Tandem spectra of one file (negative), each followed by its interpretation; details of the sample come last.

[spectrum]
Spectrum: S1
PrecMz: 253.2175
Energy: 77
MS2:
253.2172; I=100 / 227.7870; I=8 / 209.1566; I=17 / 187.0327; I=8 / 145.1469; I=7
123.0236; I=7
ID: Likely formula C16H30O2 ([M-H]-, ion C16H29O2-). Retention 5.7 min.

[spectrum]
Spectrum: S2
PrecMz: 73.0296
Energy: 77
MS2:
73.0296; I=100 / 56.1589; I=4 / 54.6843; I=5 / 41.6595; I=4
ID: Ion formula probably C3H5O2-. This scan alone may not settle the call. Retention 5.7 min.

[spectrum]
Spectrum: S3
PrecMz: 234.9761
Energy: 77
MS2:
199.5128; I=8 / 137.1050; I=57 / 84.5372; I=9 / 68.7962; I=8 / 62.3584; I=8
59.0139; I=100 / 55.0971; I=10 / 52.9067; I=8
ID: Likely inorganic or metal-containing ion. This scan alone may not settle the call. (p = 0.78). Retention 5.8 min.

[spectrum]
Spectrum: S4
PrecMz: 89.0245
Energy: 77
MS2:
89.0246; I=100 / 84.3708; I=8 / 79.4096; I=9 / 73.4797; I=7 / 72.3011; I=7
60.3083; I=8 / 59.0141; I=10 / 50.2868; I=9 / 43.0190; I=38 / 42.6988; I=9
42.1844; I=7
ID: The ion is C3H5O3-. Retention 5.8 min.

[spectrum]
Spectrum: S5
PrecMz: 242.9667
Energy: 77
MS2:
184.0984; I=7 / 178.4806; I=6 / 177.9313; I=6 / 92.2641; I=7 / 59.0140; I=100 = C2H3O2-
ID: Ion formula probably C9H8BrO3-. This scan alone may not settle the call. (p = 0.70). Retention 5.8 min.

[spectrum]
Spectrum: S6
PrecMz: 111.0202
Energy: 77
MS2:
111.0202; I=58 = C4H3N2O2- (precursor) / 76.3922; I=7 / 59.0638; I=6 / 41.9986; I=100 = CNO- loss of C3H3NO
ID: The ion is C4H3N2O2-. This scan alone may not settle the call. (p = 0.98). Retention 5.7 min.

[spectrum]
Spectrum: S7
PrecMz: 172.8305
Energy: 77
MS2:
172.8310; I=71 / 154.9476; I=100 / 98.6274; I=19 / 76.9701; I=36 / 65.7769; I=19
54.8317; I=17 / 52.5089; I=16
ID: Likely inorganic or metal-containing ion. This scan alone may not settle the call. (p = 0.78). Retention 5.8 min.

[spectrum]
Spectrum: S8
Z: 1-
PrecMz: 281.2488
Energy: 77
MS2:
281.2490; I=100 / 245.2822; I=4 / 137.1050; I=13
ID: Ion formula probably C18H33O2-. This scan alone may not settle the call. Retention 5.7 min.

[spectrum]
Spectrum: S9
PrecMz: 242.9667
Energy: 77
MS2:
155.2130; I=6 / 148.5368; I=6 / 139.4085; I=6 / 76.5869; I=6 / 63.2518; I=6
59.0139; I=100 = C2H3O2-
ID: Ion formula probably C9H8BrO3-. This scan alone may not settle the call. (p = 0.70). Retention 5.7 min.

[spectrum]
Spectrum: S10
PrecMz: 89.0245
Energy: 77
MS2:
89.0246; I=100 = C3H5O3- (precursor) / 79.8451; I=9 / 77.2883; I=10 / 43.0190; I=37 = C2H3O- loss of CH2O2
ID: The ion is C3H5O3-. This scan alone may not settle the call. (p = 0.98). Retention 5.7 min.

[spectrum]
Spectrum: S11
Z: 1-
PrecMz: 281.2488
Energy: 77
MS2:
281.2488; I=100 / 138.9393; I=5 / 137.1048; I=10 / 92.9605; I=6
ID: The ion is C18H33O2-. Retention 5.7 min.

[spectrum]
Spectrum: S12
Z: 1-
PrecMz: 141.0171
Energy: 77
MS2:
59.0139; I=100 = C2H3O2- loss of C2H3NaO2
ID: Ion formula probably C4H6NaO4-. This ion alone may not settle the call. (p = 0.80). Retention 5.7 min.

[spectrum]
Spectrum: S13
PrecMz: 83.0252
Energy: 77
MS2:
83.0253; I=100 = C3H3N2O- (precursor) / 70.9208; I=6 / 68.0019; I=9 = C2N2O-• / 41.0146; I=38
ID: Likely formula C3H4N2O ([M-H]-, ion C3H3N2O-). (p = 0.78). Retention 5.7 min.
Ranked candidates for C3H4N2O [M-H]-: 1,3-Dihydroimidazol-2-one, O=c1[nH]cc[nH]1 (0.28) | Cyanoacetamide, N#CCC(N)=O (0.04) | not listed (0.68)

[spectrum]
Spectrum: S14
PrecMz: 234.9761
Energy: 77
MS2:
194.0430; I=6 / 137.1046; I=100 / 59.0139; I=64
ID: Likely inorganic or metal-containing ion. This scan alone may not settle the call. (p = 0.78) The spectrum may be mixed. Retention 5.7 min.

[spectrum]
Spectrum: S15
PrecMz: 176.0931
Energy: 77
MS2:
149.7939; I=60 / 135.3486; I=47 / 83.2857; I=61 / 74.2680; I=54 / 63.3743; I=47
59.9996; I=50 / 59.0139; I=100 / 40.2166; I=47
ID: The ion is C7H14NO4-. This scan alone may not settle the call. Some main peaks are unassigned, so the spectrum may be mixed. Retention 5.8 min.

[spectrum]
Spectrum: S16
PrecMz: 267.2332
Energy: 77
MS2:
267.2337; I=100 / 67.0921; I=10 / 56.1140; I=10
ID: Ion formula probably C17H31O2-. This scan alone may not settle the call. Retention 5.8 min.

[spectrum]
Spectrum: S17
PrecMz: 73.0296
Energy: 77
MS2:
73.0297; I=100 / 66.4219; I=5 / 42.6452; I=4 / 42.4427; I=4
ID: The ion is C3H5O2-. This scan alone may not settle the call. Retention 5.8 min.

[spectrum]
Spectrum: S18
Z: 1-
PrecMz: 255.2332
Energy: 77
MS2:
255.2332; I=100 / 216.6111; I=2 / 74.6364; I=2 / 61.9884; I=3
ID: The ion is C16H31O2-. This scan alone may not settle the call. Retention 5.8 min.

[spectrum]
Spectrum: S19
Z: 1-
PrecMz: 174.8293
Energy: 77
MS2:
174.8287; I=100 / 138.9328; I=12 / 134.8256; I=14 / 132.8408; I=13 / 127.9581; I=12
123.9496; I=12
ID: Likely inorganic or metal-containing ion. (p = 0.65). Retention 5.7 min.

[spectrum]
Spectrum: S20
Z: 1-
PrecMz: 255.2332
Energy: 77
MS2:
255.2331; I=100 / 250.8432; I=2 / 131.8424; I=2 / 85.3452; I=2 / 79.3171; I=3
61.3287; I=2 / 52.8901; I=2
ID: Ion formula probably C16H31O2-. This scan alone may not settle the call. Retention 5.7 min.

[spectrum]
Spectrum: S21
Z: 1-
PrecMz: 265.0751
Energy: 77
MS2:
97.2505; I=15 / 96.9601; I=24 = HO4S- / 66.6968; I=14 / 60.3806; I=12 / 59.0140; I=100 = C2H3O2-
51.2751; I=13
ID: Ion formula probably C10H17O6S-. This scan alone may not settle the call. (p = 0.87). Retention 5.7 min.

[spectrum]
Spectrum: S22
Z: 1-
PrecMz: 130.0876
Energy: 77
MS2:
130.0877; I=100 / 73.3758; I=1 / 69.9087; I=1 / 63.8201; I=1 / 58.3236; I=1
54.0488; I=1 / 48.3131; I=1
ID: The ion is C6H12NO2-. This scan alone may not settle the call. Retention 5.8 min.

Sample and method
MS platform: Thermo Orbitrap Exploris 240
Run type: pooled QC
This injection: material: Bacterial cells
Title: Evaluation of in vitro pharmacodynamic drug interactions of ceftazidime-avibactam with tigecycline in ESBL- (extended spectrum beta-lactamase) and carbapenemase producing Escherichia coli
